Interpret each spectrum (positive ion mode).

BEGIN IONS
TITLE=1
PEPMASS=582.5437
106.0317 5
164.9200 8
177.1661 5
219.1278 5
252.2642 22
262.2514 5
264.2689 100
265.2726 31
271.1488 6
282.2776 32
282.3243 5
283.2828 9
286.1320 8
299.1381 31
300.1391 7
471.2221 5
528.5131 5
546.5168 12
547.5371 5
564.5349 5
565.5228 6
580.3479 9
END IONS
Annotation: Likely the lipid Cer 36:1;O3 (C36H71NO4, [M+H]+). (p = 0.76). RT 841 s.
Annotated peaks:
262.2514 C18H32N+
264.2689 C18H34N+
282.2776 C18H36NO+
528.5131 C36H66NO+ loss of 3 H2O
564.5349 C36H70NO3+ loss of H2O

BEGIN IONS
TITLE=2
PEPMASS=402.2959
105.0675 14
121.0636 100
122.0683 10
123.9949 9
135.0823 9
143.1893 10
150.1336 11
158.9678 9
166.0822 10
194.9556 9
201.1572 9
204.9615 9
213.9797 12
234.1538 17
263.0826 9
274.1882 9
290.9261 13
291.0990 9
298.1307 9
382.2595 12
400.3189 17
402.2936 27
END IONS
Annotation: Ion formula probably C23H41NNaO3+. This ion alone may not settle the call. (p = 0.69). RT 684 s.
Annotated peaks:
121.0636 C8H9O+
402.2936 C23H41NNaO3+ (precursor)

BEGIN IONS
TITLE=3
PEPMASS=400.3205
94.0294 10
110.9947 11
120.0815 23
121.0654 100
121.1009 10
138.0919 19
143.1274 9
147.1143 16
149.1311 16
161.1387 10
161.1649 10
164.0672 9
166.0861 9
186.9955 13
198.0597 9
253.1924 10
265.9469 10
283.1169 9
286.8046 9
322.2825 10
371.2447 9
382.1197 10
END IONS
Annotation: Likely formula C26H41NO2 ([M+H]+, ion C26H42NO2+). A better scan would help confirm this. (p = 0.70). RT 686 s.
Annotated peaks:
94.0294 C5H4NO+
121.0654 C8H9O+
121.1009 C9H13+
138.0919 C8H12NO+
149.1311 C11H17+
166.0861 C9H12NO2+

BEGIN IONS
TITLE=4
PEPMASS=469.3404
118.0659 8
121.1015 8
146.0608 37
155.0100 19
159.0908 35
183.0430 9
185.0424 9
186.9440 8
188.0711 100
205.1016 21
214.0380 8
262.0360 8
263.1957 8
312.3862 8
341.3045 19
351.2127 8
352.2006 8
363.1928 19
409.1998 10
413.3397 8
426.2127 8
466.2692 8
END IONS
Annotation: Likely the lipid FA 18:1 amide of tryptophan (C29H44N2O3, [M+H]+). (p = 0.76). RT 726 s.
Annotated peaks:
121.1015 C9H13+
159.0908 C10H11N2+
183.0430 C12H7O2+
188.0711 C11H10NO2+
205.1016 C16H13+
341.3045 C21H41O3+
413.3397 C28H45O2+ loss of CN2O

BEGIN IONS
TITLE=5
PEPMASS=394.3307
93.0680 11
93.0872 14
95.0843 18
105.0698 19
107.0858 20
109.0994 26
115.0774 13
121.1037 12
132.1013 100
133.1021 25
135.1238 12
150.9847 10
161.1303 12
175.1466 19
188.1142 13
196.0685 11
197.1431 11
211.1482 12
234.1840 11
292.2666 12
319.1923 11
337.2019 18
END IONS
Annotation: Likely the lipid FA 18:2 amide of leucine (C24H43NO3, [M+H]+). RT 707 s.

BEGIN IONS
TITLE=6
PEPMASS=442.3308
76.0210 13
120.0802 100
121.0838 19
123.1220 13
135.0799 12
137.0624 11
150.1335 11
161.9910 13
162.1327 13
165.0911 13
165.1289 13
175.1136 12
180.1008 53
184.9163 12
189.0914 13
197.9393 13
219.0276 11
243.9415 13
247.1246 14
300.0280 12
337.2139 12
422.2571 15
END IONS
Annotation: Ion formula probably C28H44NO3+. Some main peaks are unassigned, so the spectrum may be mixed. RT 759 s.

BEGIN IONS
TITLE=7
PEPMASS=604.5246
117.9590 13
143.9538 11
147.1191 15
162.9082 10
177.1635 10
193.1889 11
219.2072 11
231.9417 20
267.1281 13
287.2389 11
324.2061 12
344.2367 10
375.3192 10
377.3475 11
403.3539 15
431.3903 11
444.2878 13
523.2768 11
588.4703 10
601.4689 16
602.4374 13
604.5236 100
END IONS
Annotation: Ion formula C36H71NNaO4+; adduct and structure open. This ion alone may not settle the call. RT 841 s.

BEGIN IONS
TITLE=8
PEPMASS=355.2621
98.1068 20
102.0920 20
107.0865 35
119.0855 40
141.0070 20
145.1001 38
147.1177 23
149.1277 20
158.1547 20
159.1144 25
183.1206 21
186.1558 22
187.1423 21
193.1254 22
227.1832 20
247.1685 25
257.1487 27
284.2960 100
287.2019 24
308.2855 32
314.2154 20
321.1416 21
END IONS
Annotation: Ion formula C24H35O2+; adduct and structure open. A better scan would help confirm this. RT 826 s.

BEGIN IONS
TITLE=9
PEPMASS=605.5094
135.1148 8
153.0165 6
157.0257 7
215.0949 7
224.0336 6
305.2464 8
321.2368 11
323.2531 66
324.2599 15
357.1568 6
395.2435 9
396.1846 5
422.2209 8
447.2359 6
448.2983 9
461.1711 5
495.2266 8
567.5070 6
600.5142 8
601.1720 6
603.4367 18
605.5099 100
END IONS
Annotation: Ion formula probably C36H70NaO5+. This ion alone may not settle the call. RT 889 s.

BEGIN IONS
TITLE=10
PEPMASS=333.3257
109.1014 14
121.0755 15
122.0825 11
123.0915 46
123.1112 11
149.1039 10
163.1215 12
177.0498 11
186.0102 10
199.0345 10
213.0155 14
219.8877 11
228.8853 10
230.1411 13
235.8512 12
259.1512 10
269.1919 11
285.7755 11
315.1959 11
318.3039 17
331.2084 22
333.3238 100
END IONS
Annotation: By mass alone: 123.0915 C7H11N2+, 121.0755 C7H9N2+, 109.1014 C8H13+. No confident formula. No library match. RT 862 s.

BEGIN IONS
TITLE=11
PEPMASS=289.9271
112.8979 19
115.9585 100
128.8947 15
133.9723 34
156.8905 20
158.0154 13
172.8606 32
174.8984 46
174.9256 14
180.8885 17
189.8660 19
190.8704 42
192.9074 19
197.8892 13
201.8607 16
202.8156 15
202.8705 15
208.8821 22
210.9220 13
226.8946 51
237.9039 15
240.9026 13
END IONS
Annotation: Likely inorganic or metal-containing ion. (p = 0.65). RT 999 s.

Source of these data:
The study covers: Homo sapiens, Rattus norvegicus
MS platform: maXis
Preparation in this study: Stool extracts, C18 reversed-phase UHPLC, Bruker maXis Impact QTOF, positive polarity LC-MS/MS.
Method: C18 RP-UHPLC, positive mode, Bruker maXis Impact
Material: stool
Study: Global Stool Dataset - C18-LC-MS/MS Positive polarity
Keywords: Stool
MassIVE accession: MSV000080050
